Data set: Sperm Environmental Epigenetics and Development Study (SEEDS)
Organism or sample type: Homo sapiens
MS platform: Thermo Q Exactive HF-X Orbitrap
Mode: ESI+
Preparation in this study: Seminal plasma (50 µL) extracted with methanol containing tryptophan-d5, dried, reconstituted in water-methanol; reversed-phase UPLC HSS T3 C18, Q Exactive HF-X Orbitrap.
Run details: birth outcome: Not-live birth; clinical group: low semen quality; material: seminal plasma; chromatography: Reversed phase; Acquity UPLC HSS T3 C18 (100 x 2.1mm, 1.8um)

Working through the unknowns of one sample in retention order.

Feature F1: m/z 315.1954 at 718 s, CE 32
Intense, 25-100%	297.1852 [C20H25O2+ loss of H2O] 315.1967 [C20H27O3+ precursor]
Moderate, 5-25%	105.0708 [C8H9+] 129.0695 [C10H9+ loss of C10H18O3] 131.0856 [C10H11+ loss of C10H16O3] 143.0858 [C11H11+ loss of C9H16O3] 155.0851 [C12H11+ loss of C8H16O3] 157.1023 [C12H13+ loss of C8H14O3] 159.0814 [C11H11O+ loss of C9H16O2] 171.0816 [C12H11O+ loss of C8H16O2] 171.1180 181.1015 [C14H13+ loss of C6H14O3] 185.0976 187.0764 [C12H11O2+ loss of C8H16O] 195.1172 [C15H15+ loss of C5H12O3] 199.1130 201.1290 212.2007 213.1268 [C15H17O+ loss of C5H10O2] 231.1399 255.1778 269.1935 279.1733
Faint, 0-5%	81.0700 [C6H9+] 117.0706 [C9H9+ loss of C11H18O3] 145.0645 [C10H9O+ loss of C10H18O2] 167.0846 237.1702
Call: The ion is C20H27O3+. This scan alone may not settle the call.

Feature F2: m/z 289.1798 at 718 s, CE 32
Intense, 25-100%	81.0336 [C5H5O+] 117.0701 [C9H9+ loss of C9H16O3] 129.0701 [C10H9+ loss of C8H16O3] 143.0856 [C11H11+ loss of C7H14O3] 155.0857 [C12H11+ loss of C6H14O3] 169.1003 187.0751 [C12H11O2+ loss of C6H14O] 225.1641 [C17H21+ loss of CH2O2 + H2O] 243.1739 [C17H23O+ loss of CH2O2] 271.1671
Moderate, 5-25%	53.0388 [C4H5+] 67.0544 [C5H7+] 69.0701 [C5H9+] 81.0701 [C6H9+] 91.0540 [C7H7+ loss of C11H18O3] 105.0700 [C8H9+ loss of C10H16O3] 131.0855 [C10H11+ loss of C8H14O3] 141.0697 [C11H9+ loss of C7H16O3] 145.0649 [C10H9O+ loss of C8H16O2] 145.1015 [C11H13+ loss of C7H12O3] 157.1010 [C12H13+ loss of C6H12O3] 159.0807 [C11H11O+ loss of C7H14O2] 159.1167 [C12H15+ loss of C6H10O3] 173.0602 [C11H9O2+ loss of C7H16O] 173.0970 [C12H13O+ loss of C6H12O2] 183.0813 183.1159 201.0911 [C13H13O2+ loss of C5H12O]
Call: The ion is C18H25O3+.

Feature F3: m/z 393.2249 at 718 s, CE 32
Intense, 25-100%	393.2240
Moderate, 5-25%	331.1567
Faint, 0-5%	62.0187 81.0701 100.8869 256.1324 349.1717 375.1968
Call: The ion is C20H34NaO6+. This scan alone may not settle the call.

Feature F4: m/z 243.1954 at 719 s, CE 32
Intense, 25-100%	67.0546 [C5H7+ loss of C9H20O3] 81.0699 [C6H9+ loss of C8H18O3] 83.0856 [C6H11+ loss of C8H16O3] 95.0856 [C7H11+ loss of C7H16O3] 109.1010 [C8H13+ loss of C6H14O3] 117.0697 [C9H9+ loss of C5H18O3] 119.0862 [C9H11+ loss of C5H16O3] 131.0857 [C10H11+ loss of C4H16O3] 133.1013 [C10H13+ loss of C4H14O3] 145.0650 159.0809 173.0957 175.1480 [C13H19+ loss of CH8O3] 184.9123 196.9209 211.0651 220.8830 229.0760
Moderate, 5-25%	55.0548 [C4H7+ loss of C10H20O3] 97.0651 [C6H9O+ loss of C8H18O2] 97.1012 [C7H13+ loss of C7H14O3] 105.0699 [C8H9+ loss of C6H18O3] 143.0853 145.1033 147.1170 [C11H15+ loss of C3H12O3] 183.9112 187.1126 193.1580 [C13H21O+ loss of CH6O2]
Call: Tentative composition C14H27O3+.

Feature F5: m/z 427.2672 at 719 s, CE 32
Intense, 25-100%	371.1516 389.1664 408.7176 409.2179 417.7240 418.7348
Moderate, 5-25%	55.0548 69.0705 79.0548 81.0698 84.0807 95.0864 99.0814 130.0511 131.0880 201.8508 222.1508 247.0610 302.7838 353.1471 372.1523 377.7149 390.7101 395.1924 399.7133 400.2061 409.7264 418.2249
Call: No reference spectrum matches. No confident formula. By mass alone: 84.0807 C5H10N+, 81.0698 C6H9+, 79.0548 C6H7+, 69.0705 C5H9+, 55.0548 C4H7+. Often a marker: 84.0807 (lysine or pipecolate immonium); isomers are possible. The spectrum may be mixed.

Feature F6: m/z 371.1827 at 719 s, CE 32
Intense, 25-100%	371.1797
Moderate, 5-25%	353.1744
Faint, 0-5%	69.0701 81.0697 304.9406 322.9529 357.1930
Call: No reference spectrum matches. No confident formula. By mass alone: 81.0697 C6H9+, 69.0701 C5H9+.

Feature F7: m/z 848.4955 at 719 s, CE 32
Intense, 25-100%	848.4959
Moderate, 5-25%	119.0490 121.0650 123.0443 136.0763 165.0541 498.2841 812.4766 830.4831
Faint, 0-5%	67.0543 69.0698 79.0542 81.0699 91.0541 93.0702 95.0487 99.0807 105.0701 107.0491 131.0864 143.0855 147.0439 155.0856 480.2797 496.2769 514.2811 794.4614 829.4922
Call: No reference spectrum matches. No confident formula. Mass differences fit 2 H2O to 812.4766. By mass alone: 155.0856 C12H11+, 143.0855 C11H11+, 136.0763 C8H10NO+, 123.0443 C7H7O2+, 121.0650 C8H9O+, 107.0491 C7H7O+, 105.0701 C8H9+, 99.0807 C6H11O+, 93.0702 C7H9+, 91.0541 C7H7+, 81.0699 C6H9+, 79.0542 C6H7+, 69.0698 C5H9+, 67.0543 C5H7+. Often a marker: 136.0763 (tyrosine immonium); isomers are possible.

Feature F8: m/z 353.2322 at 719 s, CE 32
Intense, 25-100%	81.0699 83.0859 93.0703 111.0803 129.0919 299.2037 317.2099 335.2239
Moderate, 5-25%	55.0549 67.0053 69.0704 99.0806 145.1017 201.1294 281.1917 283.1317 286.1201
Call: The ion is C20H33O5+.

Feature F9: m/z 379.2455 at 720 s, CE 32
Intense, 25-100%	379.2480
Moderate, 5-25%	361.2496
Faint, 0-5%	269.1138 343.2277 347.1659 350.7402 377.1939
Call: Tentative composition C20H36NaO5+. This scan alone may not settle the call.

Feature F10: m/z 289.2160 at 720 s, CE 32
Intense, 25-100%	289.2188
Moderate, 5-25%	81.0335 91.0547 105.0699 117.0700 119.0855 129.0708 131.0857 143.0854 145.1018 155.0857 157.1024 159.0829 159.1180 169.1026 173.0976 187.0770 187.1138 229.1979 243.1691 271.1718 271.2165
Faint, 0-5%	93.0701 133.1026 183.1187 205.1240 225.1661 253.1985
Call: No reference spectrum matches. Tentative formulas, best first: C19H29O2+ (score 0.43, explains 48%). By mass alone: 145.1018 C11H13+, 143.0854 C11H11+, 131.0857 C10H11+, 119.0855 C9H11+, 117.0700 C9H9+, 105.0699 C8H9+, 93.0701 C7H9+, 91.0547 C7H7+, 81.0335 C5H5O+. Often a marker: 91.0547 (benzyl or tropylium); isomers are possible. The spectrum may be mixed.

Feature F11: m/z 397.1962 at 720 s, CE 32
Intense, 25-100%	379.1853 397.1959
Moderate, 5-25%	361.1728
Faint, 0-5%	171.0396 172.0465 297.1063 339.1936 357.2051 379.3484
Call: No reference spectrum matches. Tentative formulas, best first: C18H26N6NaO3+ (score 0.34, explains 68%). Mass differences fit H2O to 379.1853. By mass alone: 171.0396 C6H7N2O4+.

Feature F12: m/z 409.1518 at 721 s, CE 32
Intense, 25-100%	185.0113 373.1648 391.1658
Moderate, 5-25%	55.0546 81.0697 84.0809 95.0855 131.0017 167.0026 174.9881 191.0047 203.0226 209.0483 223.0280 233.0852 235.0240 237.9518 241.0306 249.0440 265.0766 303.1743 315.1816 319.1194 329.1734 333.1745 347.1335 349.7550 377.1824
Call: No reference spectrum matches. No confident formula. By mass alone: 95.0855 C7H11+, 84.0809 C5H10N+, 81.0697 C6H9+, 55.0546 C4H7+.

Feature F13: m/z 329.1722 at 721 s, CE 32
Intense, 25-100%	329.1723 [C18H26NaO4+ precursor]
Moderate, 5-25%	98.9845
Faint, 0-5%	174.9942 175.0455 278.1630 311.1623 [C18H24NaO3+ loss of H2O]
Call: Tentative composition C18H26NaO4+. This scan alone may not settle the call.

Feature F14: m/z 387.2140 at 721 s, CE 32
Intense, 25-100%	355.1878 [C20H28NaO4+ loss of CH4O] 387.2170 [C21H32NaO5+ precursor]
Faint, 0-5%	313.1415 323.2065 341.2128 351.2012 369.2141 373.1749
Call: The ion is C21H32NaO5+. This scan alone may not settle the call.

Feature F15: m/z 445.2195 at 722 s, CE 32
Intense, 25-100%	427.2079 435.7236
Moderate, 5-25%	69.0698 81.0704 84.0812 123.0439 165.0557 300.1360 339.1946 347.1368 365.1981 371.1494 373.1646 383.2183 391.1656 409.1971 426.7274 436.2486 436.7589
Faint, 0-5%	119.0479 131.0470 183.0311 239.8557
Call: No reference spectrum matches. No confident formula. By mass alone: 123.0439 C7H7O2+, 84.0812 C5H10N+, 81.0704 C6H9+, 69.0698 C5H9+.
